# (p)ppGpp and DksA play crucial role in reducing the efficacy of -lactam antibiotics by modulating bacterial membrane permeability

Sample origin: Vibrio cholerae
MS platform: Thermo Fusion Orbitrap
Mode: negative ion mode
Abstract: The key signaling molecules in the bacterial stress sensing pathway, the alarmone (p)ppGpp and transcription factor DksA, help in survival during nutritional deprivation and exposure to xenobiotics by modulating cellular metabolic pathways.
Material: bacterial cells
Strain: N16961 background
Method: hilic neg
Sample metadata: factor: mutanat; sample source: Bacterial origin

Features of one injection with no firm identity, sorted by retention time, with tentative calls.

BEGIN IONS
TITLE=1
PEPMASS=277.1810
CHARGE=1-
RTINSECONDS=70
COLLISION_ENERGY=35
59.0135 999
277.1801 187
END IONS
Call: Best ion formula, uncertain: C17H25O3-. Confidence 0.88.
Fragment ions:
- m/z 59.0135 C2H3O2-
- m/z 277.1801 C17H25O3- precursor

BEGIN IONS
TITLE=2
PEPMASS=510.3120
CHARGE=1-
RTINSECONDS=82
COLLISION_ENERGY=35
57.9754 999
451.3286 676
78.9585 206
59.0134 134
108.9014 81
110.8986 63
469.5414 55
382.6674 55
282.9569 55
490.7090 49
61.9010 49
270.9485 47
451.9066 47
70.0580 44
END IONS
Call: Unknown.

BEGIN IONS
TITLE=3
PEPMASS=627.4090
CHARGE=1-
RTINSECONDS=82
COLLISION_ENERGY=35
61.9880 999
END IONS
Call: Unknown.

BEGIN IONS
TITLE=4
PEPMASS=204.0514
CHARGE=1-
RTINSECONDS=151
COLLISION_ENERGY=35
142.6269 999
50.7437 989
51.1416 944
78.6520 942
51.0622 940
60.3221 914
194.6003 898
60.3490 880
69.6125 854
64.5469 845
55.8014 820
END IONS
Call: Best ion formula, uncertain: C7H10NO6-. This ion alone may not settle the call. Some main peaks are unassigned, so the spectrum may be mixed.

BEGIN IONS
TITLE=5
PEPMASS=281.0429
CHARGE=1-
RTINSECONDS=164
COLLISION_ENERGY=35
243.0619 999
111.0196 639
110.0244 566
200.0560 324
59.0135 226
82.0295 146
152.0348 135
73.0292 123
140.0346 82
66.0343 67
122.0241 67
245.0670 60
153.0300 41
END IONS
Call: No annotation. The spectrum may be mixed.

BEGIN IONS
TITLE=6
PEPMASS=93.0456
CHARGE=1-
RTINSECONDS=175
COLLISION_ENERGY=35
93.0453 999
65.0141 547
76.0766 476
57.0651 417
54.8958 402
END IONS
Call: Best ion formula, uncertain: C5H5N2-. May be an in-source fragment.

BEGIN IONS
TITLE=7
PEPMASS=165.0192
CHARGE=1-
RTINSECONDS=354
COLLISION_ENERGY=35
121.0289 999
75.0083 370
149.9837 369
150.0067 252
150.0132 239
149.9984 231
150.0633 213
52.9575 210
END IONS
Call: Ion C8H5O4-, likely [M-H]- of C8H6O4; structure open. Some main peaks are unassigned, so the spectrum may be mixed.

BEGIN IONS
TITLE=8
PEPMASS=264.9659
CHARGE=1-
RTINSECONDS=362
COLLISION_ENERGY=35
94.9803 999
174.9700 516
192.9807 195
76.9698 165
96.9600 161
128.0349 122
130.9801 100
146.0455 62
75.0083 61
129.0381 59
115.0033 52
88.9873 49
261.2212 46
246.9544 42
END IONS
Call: Likely inorganic or metal-containing ion. Confidence 0.65.

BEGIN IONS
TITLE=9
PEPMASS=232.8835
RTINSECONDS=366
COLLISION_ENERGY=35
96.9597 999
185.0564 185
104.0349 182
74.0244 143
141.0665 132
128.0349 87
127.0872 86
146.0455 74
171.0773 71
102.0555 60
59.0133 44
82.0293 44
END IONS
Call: No confident match or formula. The spectrum may be mixed.

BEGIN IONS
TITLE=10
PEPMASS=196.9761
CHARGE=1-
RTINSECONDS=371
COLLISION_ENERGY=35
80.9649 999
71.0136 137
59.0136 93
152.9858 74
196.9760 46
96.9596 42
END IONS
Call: Likely inorganic or metal-containing ion. Confidence 0.80.

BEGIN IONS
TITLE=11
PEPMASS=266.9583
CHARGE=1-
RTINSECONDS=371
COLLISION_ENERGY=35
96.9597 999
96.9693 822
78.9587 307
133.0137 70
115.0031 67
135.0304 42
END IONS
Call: Likely inorganic or metal-containing ion. Confidence 0.65.

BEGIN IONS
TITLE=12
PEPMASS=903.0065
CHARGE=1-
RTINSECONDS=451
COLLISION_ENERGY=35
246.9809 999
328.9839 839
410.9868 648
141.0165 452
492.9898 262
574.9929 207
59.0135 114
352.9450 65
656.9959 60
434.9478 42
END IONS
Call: Likely salt cluster ion: C20H33O24Na9K-. Confidence 0.76.

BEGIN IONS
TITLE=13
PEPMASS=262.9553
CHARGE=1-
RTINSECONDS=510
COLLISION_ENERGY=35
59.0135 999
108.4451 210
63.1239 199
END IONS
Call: Likely salt cluster ion: C4H6O8ClNa2-. This scan alone may not settle the call. Confidence 0.95.

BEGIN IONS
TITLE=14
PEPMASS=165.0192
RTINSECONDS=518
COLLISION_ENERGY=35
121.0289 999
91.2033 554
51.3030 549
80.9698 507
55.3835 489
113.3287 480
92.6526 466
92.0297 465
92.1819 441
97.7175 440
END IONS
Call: Ion C8H5O4-, likely [M-H]- of C8H6O4; structure open. Some main peaks are unassigned, so the spectrum may be mixed.

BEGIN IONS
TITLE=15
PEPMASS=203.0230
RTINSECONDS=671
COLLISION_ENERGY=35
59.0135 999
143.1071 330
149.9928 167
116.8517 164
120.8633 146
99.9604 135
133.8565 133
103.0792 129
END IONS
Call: Unassigned.

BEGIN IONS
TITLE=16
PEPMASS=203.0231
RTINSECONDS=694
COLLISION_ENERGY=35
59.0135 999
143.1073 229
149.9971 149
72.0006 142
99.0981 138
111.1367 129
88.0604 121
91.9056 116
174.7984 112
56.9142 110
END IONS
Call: Unassigned.

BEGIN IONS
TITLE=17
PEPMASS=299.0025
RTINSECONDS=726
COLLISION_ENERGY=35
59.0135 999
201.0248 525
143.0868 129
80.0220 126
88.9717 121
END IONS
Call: Neutral losses: H3PO4 to 201.0248.

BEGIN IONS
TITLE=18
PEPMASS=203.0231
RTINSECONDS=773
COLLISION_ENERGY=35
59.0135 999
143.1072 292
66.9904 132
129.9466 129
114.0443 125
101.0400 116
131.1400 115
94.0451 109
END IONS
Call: Ranked ion formulas (unconfirmed): C4H11O7S- (score 0.11, explains 28%).

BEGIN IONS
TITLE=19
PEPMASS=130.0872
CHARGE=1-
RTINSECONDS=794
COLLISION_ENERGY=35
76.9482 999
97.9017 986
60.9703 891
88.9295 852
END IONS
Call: Best ion formula, uncertain: C6H12NO2-. Some main peaks are unassigned, so the spectrum may be mixed.

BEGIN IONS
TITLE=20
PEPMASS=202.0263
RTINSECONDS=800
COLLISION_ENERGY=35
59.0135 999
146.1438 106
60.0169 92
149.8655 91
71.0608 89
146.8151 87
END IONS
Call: No annotation.

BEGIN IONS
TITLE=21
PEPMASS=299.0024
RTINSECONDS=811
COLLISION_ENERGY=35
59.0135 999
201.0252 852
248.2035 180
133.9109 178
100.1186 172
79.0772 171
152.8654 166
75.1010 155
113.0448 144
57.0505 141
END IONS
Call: Neutral losses: H3PO4 to 201.0252.

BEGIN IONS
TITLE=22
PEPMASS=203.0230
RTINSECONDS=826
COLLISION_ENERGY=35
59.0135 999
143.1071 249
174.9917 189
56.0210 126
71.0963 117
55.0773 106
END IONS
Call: Ranked ion formulas (unconfirmed): C4H11O7S- (score 0.55, explains 49%). Assuming C4H11O7S-: fragments: 174.9917 C2H7O7S-, 59.0135 C2H3O2-. Neutral losses: C2H4 to 174.9917.
